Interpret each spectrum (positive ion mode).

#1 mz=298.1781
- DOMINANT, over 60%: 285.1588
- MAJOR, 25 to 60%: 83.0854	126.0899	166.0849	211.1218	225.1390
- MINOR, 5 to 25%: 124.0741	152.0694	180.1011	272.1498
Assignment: Small ions: 152.0694 C8H10NO2+, 83.0854 C6H11+. No formula scored well. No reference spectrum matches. RT = 3.6 min

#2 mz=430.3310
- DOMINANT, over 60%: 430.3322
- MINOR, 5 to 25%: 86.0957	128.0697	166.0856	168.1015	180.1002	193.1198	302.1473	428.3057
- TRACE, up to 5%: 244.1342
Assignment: Small ions: 166.0856 C9H12NO2+, 128.0697 C6H10NO2+, 86.0957 C5H12N+. Possible markers: 86.0957 (leucine or isoleucine immonium). No formula scored well. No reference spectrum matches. RT = 3.7 min

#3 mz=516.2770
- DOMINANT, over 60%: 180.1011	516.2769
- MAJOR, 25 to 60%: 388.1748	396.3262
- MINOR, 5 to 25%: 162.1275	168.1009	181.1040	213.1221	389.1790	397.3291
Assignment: Small ions: 168.1009 C9H14NO2+. No formula scored well. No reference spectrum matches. RT = 3.7 min

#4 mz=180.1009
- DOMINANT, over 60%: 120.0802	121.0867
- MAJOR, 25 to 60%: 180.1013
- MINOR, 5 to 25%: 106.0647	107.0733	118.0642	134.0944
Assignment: Likely formula C10H13NO2 ([M+H]+, ion C10H14NO2+). RT = 3.7 min.
Assigned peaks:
180.1013: C10H14NO2+ precursor
134.0944: C9H12N+ loss of CH2O2
121.0867: C8H11N+•
118.0642: C8H8N+ loss of C2H6O2
106.0647: C7H8N+ loss of C3H6O2

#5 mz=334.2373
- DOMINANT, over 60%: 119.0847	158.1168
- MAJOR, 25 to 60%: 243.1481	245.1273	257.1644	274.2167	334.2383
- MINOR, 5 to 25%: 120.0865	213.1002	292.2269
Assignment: Best ion formula, uncertain: C20H32NO3+. This scan alone may not settle the call. RT = 3.8 min

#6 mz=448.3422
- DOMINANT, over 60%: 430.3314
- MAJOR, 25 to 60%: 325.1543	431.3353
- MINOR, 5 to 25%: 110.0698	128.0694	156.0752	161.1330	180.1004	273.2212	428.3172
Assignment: Composition C27H46NO4+; not identified further. This scan alone may not settle the call. RT = 3.8 min

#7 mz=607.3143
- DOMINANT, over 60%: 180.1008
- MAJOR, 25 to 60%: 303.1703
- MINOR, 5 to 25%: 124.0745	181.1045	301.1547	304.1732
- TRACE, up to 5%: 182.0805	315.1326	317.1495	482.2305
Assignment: Likely formula C33H42N4O7 ([M+H]+, ion C33H43N4O7+). Class: Tetrapyrroles and derivatives. RT = 3.8 min.
Assigned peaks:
482.2305: C31H32NO4+ loss of C2H11N3O3
180.1008: C10H14NO2+
124.0745: C7H10NO+

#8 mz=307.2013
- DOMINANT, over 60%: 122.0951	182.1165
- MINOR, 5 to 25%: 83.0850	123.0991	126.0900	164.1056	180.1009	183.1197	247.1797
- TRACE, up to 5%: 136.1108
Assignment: Best ion formula, uncertain: C17H27N2O3+. RT = 3.9 min.
Assigned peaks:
182.1165: C10H16NO2+ loss of C7H11NO
180.1009: C10H14NO2+ loss of C7H13NO
164.1056: C10H14NO+ loss of C7H13NO2
126.0900: C7H12NO+ loss of C10H15NO2
122.0951: C8H12N+ loss of C9H15NO3
83.0850: C6H11+

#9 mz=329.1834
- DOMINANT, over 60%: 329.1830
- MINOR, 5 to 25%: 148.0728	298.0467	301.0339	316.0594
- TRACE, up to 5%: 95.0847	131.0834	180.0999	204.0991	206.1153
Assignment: Small ions: 95.0847 C7H11+. No formula scored well. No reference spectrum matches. RT = 3.9 min

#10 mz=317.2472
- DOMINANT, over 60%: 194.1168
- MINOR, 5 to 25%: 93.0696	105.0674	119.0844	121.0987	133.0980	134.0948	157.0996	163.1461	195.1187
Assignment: Best ion formula, uncertain: C21H33O2+. Some main peaks are unassigned, so the spectrum may be mixed. RT = 3.9 min

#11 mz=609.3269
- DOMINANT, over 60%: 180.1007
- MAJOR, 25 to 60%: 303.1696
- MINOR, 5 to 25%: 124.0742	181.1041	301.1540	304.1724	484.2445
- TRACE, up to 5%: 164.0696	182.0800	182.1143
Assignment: Likely formula C33H44N4O7 ([M+H]+, ion C33H45N4O7+). RT = 3.9 min.
Assigned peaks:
484.2445: C31H34NO4+ loss of C2H11N3O3
303.1696: C20H21N3+•
182.0800: C9H12NO3+
180.1007: C10H14NO2+
124.0742: C7H10NO+
Structure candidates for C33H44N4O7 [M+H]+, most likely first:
CCC1=C(C)C(Cc2[nH]c(Cc3[nH]c(CC4NC(=O)C(C)=C4CCO)c(C)c3CCC(=O)O)c(CCC(=O)O)c2C)NC1=O (0.30)
CC=C1C(=O)NC(Cc2[nH]c(Cc3[nH]c(=CC4NC(=O)C(C)C4CC)c(=CO)c3CCC(=O)O)c(CCC(=O)O)c2C)C1C (0.04)
CCC1C(=O)NC(Cc2[nH]c(Cc3[nH]c(C=C4NC(=O)C(C)C4CC)c(C)c3CCC(=O)O)c(CCC(=O)O)c2C)C1=CO (0.04)
none of these (0.62)

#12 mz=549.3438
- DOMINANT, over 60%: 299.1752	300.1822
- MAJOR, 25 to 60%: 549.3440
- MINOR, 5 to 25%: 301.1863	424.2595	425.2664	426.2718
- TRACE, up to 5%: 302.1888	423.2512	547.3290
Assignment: Composition C32H45N4O4+; not identified further. This scan alone may not settle the call. RT = 4.0 min

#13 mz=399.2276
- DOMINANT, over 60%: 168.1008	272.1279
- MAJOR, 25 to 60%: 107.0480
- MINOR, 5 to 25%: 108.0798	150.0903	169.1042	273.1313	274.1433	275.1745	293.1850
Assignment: Likely formula C23H30N2O4 ([M+H]+, ion C23H31N2O4+). This scan alone may not settle the call. RT = 4.0 min.
Assigned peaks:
168.1008: C9H14NO2+
150.0903: C9H12NO+
108.0798: C7H10N+
107.0480: C7H7O+

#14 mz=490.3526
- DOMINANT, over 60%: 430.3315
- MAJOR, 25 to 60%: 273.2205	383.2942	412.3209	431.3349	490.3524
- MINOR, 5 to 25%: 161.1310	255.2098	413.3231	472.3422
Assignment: Best ion formula, uncertain: C29H48NO5+. This scan alone may not settle the call. RT = 4.0 min

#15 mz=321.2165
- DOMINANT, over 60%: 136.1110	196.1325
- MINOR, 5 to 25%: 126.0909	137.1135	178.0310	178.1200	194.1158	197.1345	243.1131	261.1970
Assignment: Small ions: 136.1110 C9H14N+, 126.0909 C7H12NO+. No formula scored well. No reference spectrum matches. RT = 4.0 min

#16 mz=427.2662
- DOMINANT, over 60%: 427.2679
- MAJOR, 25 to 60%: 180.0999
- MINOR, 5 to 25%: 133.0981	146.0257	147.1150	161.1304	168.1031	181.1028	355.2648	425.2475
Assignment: Small ions: 161.1304 C12H17+, 147.1150 C11H15+. No formula scored well. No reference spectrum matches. RT = 4.0 min

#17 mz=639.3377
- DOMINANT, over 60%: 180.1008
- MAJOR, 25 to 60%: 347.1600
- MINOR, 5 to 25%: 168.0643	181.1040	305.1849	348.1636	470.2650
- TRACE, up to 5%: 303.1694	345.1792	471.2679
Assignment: Likely formula C34H46N4O8 ([M+H]+, ion C34H47N4O8+). RT = 4.1 min.
Assigned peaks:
470.2650: C31H36NO3+ loss of C3H11N3O5
347.1600: C23H23O3+
180.1008: C10H14NO2+
168.0643: C8H10NO3+

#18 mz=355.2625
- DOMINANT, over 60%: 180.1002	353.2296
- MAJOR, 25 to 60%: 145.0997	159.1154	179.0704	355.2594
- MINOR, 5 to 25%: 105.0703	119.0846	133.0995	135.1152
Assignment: Composition C24H35O2+; not identified further. This scan alone may not settle the call. Some main peaks are unassigned, so the spectrum may be mixed. RT = 4.1 min

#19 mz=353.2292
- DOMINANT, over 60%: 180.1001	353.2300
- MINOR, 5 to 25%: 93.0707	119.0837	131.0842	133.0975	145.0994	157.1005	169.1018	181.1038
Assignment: Small ions: 157.1005 C12H13+, 145.0994 C11H13+, 131.0842 C10H11+, 119.0837 C9H11+. No formula scored well. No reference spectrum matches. RT = 4.1 min

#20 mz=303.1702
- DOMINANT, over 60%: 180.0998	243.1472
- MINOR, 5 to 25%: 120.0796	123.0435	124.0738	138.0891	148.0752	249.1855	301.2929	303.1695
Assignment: Tentatively CCC1=C(C)C(=O)NC1=Cc1[nH]c(C)c(CCC(=O)O)c1C or a related isomer (C17H22N2O3, [M+H]+). RT = 4.1 min.
Assigned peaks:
303.1695: C17H23N2O3+ precursor
243.1472: C15H19N2O+ loss of C2H4O2
180.0998: C10H14NO2+ loss of C7H9NO
148.0752: C9H10NO+ loss of C8H13NO2
124.0738: C7H10NO+ loss of C10H13NO2
123.0435: C7H7O2+ loss of C10H16N2O
Structure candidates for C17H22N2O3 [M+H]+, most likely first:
CCC1=C(C)C(=O)NC1=Cc1[nH]c(C)c(CCC(=O)O)c1C (0.36)
CCC1=C(CC)C(=Cc2[nH]cc(CCC(=O)O)c2C)NC1=O (0.03)
none of these (0.61)

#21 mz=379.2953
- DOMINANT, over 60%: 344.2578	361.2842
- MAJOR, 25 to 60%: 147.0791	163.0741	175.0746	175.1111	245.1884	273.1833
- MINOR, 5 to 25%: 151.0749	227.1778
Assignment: Best ion formula, uncertain: C22H39N2O3+. RT = 4.2 min.
Assigned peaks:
245.1884: C17H25O+ loss of C5H14N2O2
175.1111: C12H15O+
175.0746: C11H11O2+
163.0741: C10H11O2+
151.0749: C9H11O2+
147.0791: C10H11O+

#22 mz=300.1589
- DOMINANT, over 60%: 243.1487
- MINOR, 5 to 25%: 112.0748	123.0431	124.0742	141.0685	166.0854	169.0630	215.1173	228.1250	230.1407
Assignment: Best ion formula, uncertain: C18H22NO3+. Some main peaks are unassigned, so the spectrum may be mixed. RT = 4.2 min

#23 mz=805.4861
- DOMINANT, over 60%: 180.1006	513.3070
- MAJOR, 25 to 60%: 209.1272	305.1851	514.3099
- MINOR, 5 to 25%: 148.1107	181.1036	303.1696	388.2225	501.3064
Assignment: Small ions: 148.1107 C10H14N+. No formula scored well. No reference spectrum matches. RT = 4.2 min

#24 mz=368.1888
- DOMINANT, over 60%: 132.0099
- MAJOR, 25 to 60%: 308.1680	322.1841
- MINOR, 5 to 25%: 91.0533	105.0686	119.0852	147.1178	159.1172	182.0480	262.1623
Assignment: Composition C19H30NO4S+; not identified further. This scan alone may not settle the call. RT = 4.2 min

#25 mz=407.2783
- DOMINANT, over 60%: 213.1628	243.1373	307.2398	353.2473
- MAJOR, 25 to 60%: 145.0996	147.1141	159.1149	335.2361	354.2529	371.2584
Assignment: [M+H]+ of C24H38O5, probably 3-alpha-7-beta-12-keto, CC(CCC(=O)O)C1CCC2C3C(O)CC4CC(O)CCC4(C)C3CC(=O)C12C. RT = 4.3 min

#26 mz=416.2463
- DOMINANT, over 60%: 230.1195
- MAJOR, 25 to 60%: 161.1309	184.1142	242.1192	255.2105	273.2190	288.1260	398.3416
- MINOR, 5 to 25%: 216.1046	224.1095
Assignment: Small ions: 161.1309 C12H17+. No formula scored well. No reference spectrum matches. RT = 4.3 min

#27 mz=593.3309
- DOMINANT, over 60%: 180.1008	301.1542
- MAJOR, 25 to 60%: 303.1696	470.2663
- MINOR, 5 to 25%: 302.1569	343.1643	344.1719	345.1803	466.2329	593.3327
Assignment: Tentatively Urobilinogen, CCC1=C(C)C(Cc2[nH]c(Cc3[nH]c(CC4NC(=O)C(C)=C4CC)c(C)c3CCC(=O)O)c(CCC(=O)O)c2C)NC1=O (C33H44N4O6, [M+H]+). RT = 4.3 min.
Assigned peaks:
593.3327: C33H45N4O6+ precursor
470.2663: C31H36NO3+ loss of C2H9N3O3
466.2329: C31H32NO3+ loss of C2H13N3O3
344.1719: C22H22N3O+
343.1643: C22H21N3O+•
303.1696: C20H21N3+•
301.1542: C20H19N3+•
180.1008: C10H14NO2+
Structure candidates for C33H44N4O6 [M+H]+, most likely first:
Urobilinogen, CCC1=C(C)C(Cc2[nH]c(Cc3[nH]c(CC4NC(=O)C(C)=C4CC)c(C)c3CCC(=O)O)c(CCC(=O)O)c2C)NC1=O (0.56)
none of these (0.44)

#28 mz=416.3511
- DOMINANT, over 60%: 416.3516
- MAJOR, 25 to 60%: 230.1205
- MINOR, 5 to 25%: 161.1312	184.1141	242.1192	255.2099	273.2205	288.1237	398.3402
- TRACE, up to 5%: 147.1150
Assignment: Small ions: 161.1312 C12H17+, 147.1150 C11H15+. No formula scored well. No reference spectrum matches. RT = 4.3 min

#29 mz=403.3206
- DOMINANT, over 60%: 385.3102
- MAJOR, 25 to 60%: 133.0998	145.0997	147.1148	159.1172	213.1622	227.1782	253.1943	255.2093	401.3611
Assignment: Small ions: 147.1148 C11H15+, 145.0997 C11H13+, 133.0998 C10H13+. No formula scored well. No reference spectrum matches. RT = 4.4 min

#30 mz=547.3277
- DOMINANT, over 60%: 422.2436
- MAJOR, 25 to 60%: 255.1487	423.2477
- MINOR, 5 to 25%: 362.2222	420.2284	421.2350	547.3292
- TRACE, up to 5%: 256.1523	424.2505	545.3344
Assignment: Likely formula C32H42N4O4 ([M+H]+, ion C32H43N4O4+). Class: Tetrapyrroles and derivatives. RT = 4.4 min.
Assigned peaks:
547.3292: C32H43N4O4+ precursor
422.2436: C30H32NO+ loss of C2H11N3O3
421.2350: C27H33O4+ loss of C5H10N4
420.2284: C30H30NO+ loss of C2H13N3O3

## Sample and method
Sample origin: Homo sapiens
Instrument: maXis
Material: homogenized human fecal material
Method: positive polarity, maXis Q-TOF
Study: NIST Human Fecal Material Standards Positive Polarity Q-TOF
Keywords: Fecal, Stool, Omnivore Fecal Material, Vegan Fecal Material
